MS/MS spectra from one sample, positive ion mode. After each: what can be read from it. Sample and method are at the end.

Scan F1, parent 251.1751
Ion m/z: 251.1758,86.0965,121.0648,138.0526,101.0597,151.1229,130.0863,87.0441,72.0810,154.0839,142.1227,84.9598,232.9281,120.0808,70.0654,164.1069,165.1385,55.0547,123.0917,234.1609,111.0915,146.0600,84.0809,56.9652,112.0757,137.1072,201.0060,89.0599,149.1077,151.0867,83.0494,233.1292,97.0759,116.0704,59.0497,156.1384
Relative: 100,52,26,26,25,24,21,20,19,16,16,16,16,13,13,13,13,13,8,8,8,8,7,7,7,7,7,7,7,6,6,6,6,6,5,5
Ion formula probably C14H23N2O2+. Confidence 0.57. Retention 60 s.

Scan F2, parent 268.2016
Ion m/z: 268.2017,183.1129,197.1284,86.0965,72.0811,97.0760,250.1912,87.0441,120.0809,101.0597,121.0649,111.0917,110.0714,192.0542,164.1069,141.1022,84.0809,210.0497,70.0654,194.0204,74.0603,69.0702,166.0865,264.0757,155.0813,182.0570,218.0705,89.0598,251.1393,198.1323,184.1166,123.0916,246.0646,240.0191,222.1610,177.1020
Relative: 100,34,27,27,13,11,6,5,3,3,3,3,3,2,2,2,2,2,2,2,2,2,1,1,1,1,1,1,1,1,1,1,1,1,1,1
C14H26N3O2+; most likely C14H22N2O2 as [M+NH4]+. No structure assigned. A better scan would help confirm this. Confidence 0.80. Retention 60 s.
Candidates for C14H22N2O2 [M+NH4]+, with the chance of each: CC(=O)NCCCCCNCc1ccccc1O, p=22% | none of these, p=78%

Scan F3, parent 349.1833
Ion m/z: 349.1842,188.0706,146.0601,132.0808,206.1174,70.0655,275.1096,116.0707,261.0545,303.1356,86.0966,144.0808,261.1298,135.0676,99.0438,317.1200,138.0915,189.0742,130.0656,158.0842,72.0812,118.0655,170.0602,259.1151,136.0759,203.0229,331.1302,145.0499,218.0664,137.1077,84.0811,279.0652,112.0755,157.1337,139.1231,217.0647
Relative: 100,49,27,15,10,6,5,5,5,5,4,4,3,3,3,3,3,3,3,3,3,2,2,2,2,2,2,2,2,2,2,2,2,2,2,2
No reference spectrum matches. No formula scored well. Small ions: 144.0808 C10H10N+, 138.0915 C8H12NO+, 132.0808 C9H10N+, 130.0656 C9H8N+, 116.0707 C5H10NO2+, 86.0966 C5H12N+, 72.0812 C4H10N+, 70.0655 C4H8N+. Retention 60 s.

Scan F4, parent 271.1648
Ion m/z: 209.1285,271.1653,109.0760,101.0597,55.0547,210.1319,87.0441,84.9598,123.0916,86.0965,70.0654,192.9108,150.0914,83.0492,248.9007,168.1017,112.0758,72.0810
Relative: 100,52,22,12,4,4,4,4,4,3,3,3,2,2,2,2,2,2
C13H23N2O4+; most likely C13H22N2O4 as [M+H]+. No structure assigned. A better scan would help confirm this. Confidence 0.71. Retention 60 s.

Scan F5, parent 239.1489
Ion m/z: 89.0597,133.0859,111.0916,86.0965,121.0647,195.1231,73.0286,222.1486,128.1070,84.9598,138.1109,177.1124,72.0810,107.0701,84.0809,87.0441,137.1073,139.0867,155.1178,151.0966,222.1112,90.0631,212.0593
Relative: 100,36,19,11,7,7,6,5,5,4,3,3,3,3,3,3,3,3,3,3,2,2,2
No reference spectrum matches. No formula scored well. Small ions: 111.0916 C6H11N2+, 89.0597 C4H9O2+, 86.0965 C5H12N+. Retention 61 s.

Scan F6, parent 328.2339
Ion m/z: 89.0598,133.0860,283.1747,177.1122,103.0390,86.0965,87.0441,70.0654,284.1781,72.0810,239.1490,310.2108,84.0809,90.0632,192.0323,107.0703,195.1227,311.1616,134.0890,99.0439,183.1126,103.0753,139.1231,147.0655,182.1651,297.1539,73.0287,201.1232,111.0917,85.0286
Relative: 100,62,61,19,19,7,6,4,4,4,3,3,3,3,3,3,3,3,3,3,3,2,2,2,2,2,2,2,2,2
Main product ions: 283.1747 C12H27O7+, 177.1122 C8H17O4+, 89.0598 C4H9O2+. C14H34NO7+; most likely C14H30O7 as [M+NH4]+. No structure assigned. Confidence 0.86. Retention 62 s.
Candidates for C14H30O7 [M+NH4]+, with the chance of each: CCOCCOCCOCCOCCOCCOCCO, p=54% | none of these, p=46%

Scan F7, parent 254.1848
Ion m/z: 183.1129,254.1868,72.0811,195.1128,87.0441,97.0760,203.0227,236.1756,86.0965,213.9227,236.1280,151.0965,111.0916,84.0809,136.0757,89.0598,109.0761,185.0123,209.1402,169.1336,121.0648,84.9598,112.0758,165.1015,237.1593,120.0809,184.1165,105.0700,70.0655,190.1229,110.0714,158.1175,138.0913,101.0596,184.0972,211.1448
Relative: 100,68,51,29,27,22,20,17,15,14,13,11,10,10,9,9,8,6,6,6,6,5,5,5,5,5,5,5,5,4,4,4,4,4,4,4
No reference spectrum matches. No formula scored well. Small ions: 136.0757 C8H10NO+, 111.0916 C6H11N2+, 97.0760 C5H9N2+, 89.0598 C4H9O2+, 87.0441 C4H7O2+, 86.0965 C5H12N+, 84.0809 C5H10N+, 72.0811 C4H10N+. Retention 62 s.

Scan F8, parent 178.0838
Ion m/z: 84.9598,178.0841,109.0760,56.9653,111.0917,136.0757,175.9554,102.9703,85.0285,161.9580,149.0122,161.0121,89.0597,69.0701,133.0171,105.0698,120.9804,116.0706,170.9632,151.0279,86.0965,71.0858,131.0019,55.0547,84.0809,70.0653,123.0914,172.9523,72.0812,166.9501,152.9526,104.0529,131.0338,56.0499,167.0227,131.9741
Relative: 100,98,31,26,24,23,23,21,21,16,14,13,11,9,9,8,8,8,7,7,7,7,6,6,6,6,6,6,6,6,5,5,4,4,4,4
Ion formula C8H13NNaO2+; adduct and structure open. This ion alone may not settle the call. Much of the strong signal is not assigned to this ion. Retention 62 s.

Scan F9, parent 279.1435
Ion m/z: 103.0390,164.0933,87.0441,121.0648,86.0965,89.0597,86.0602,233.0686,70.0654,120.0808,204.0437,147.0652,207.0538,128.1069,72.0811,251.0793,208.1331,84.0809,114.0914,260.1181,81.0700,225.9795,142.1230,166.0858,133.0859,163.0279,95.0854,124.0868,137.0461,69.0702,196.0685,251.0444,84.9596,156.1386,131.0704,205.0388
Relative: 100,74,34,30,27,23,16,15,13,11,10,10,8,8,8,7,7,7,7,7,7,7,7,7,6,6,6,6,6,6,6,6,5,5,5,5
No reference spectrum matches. No formula scored well. Small ions: 128.1069 C7H14NO+, 120.0808 C8H10N+, 103.0390 C4H7O3+, 89.0597 C4H9O2+, 87.0441 C4H7O2+, 86.0965 C5H12N+, 86.0602 C4H8NO+, 70.0654 C4H8N+. Retention 62 s.

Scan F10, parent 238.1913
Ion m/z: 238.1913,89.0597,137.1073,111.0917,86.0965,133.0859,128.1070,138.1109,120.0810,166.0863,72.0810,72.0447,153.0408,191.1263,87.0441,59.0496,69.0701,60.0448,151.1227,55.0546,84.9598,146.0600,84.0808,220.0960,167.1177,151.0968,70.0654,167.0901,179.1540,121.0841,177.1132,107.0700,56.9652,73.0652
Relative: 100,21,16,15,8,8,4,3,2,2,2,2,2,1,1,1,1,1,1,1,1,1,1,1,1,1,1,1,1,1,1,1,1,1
Ion formula probably C13H24N3O+. This ion alone may not settle the call. Confidence 0.74. Retention 63 s.

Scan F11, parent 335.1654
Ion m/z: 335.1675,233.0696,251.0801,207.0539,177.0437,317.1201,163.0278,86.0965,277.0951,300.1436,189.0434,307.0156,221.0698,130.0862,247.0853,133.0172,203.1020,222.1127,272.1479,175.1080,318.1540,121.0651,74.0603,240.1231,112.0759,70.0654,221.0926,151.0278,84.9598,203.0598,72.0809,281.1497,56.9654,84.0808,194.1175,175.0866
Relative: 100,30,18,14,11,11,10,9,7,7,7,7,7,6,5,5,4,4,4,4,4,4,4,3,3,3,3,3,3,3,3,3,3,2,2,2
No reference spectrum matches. No formula scored well. Small ions: 130.0862 C6H12NO2+, 121.0651 C8H9O+, 112.0759 C6H10NO+, 86.0965 C5H12N+, 84.0808 C5H10N+, 74.0603 C3H8NO+, 72.0809 C4H10N+, 70.0654 C4H8N+. Retention 64 s.

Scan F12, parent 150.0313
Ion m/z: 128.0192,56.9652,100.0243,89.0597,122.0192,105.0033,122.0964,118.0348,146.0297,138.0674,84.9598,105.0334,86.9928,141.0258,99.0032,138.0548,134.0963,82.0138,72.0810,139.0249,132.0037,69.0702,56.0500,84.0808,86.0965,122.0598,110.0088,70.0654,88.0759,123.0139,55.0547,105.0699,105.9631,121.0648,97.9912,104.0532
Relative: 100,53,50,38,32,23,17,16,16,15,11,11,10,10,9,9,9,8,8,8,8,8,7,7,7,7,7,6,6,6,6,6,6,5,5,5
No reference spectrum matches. No formula scored well. Small ions: 89.0597 C4H9O2+, 70.0654 C4H8N+, 69.0702 C5H9+, 56.0500 C3H6N+, 55.0547 C4H7+. Retention 66 s.

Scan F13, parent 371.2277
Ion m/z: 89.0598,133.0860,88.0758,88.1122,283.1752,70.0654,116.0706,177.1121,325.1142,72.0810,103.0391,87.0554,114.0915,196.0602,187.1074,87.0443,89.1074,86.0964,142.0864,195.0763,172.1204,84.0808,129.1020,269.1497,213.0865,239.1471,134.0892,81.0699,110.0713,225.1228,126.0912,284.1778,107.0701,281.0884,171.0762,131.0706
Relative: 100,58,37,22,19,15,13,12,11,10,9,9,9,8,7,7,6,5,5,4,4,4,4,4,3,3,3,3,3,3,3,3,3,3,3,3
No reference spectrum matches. No formula scored well. Small ions: 116.0706 C5H10NO2+, 103.0391 C4H7O3+, 89.0598 C4H9O2+, 88.1122 C5H14N+, 88.0758 C4H10NO+, 87.0554 C3H7N2O+, 72.0810 C4H10N+, 70.0654 C4H8N+. Retention 66 s.

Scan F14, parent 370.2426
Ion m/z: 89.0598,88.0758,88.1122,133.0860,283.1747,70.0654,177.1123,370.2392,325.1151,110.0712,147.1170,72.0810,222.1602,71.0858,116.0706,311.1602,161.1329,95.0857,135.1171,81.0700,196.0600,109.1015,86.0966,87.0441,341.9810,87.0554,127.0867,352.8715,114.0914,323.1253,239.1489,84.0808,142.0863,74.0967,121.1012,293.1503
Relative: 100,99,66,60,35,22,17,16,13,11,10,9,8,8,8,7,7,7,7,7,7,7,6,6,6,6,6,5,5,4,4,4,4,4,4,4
Ion formula probably C16H36NO8+. Confidence 0.54. Retention 67 s.
Candidates for C16H35NO8 [M+H]+, with the chance of each: OCCNCCOCCOCCOCCOCCOCCOCCO, p=20% | NCCOCCOCCOCCOCCOCCOCCOCCO, p=18% | none of these, p=62%

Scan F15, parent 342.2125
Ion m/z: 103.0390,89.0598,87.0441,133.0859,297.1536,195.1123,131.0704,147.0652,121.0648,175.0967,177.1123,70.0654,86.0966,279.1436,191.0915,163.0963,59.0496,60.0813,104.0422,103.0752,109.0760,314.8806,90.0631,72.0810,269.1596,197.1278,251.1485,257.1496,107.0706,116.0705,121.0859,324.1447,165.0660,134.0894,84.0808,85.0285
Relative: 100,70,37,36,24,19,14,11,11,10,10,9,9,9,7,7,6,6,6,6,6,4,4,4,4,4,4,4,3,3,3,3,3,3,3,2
Tentatively CCOC(=O)COCCOCCOCCOCCOCCO or a related isomer (C14H28O8, [M+NH4]+). Confidence 0.51. Retention 68 s.
Candidates for C14H28O8 [M+NH4]+, with the chance of each: CCOC(=O)COCCOCCOCCOCCOCCO, p=42% | none of these, p=58%

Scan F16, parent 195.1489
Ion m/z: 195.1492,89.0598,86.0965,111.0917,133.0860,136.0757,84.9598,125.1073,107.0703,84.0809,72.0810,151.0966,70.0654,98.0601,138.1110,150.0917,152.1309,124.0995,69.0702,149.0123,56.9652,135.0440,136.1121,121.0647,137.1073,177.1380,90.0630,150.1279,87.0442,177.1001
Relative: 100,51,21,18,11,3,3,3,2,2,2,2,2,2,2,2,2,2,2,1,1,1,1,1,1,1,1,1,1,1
Ion formula probably C11H19N2O+. A better scan would help confirm this. Retention 68 s.

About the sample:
Source: Homo sapiens
Mass spectrometer: Q Exactive
Study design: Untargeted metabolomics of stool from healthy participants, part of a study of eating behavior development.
Material: stool
Clinical group: healthy
Method: C18 RP-UHPLC, Q Exactive, positive mode
Extract: ethanol-water (9:1)
Dataset: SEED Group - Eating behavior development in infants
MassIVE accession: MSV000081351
